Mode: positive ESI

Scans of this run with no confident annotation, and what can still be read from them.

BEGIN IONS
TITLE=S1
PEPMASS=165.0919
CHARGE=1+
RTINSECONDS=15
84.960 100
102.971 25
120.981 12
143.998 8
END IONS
Tentative composition C10H13O2+. This spectrum alone may not be enough to confirm it. Some main peaks are unassigned, so the spectrum may be mixed.

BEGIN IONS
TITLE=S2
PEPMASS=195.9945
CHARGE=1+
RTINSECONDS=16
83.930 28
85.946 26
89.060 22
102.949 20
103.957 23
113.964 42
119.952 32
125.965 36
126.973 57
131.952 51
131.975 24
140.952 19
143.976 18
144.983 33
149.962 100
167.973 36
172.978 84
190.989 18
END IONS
Likely inorganic or metal-containing ion.

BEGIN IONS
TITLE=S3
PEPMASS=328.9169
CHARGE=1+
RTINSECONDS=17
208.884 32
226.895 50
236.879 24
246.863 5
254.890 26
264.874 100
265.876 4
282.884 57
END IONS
Likely inorganic or metal-containing ion.

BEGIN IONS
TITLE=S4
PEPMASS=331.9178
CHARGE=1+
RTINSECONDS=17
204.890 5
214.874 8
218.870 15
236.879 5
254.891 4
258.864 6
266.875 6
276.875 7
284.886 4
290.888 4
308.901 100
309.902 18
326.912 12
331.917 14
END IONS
Likely inorganic or metal-containing ion.

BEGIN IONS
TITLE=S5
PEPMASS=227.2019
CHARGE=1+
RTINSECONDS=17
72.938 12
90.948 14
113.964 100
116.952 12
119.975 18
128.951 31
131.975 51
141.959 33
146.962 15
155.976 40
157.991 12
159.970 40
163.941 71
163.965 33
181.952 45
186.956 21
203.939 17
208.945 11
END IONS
Tentative composition C14H27O2+. May be an in-source fragment. Some main peaks are unassigned, so the spectrum may be mixed.

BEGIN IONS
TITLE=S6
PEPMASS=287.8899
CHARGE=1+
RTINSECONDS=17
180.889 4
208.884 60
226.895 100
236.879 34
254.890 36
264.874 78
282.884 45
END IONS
Likely inorganic or metal-containing ion.

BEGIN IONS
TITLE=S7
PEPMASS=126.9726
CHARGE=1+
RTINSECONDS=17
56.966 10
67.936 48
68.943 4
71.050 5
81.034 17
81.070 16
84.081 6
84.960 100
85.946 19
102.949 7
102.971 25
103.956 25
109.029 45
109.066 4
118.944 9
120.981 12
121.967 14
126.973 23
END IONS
Probably not a sample metabolite as such: chromium adduct ion, CrC2H5NO2+.

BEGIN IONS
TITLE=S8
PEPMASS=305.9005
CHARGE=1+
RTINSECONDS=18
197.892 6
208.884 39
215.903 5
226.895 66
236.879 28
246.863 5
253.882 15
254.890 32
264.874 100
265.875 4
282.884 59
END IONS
Likely inorganic or metal-containing ion.
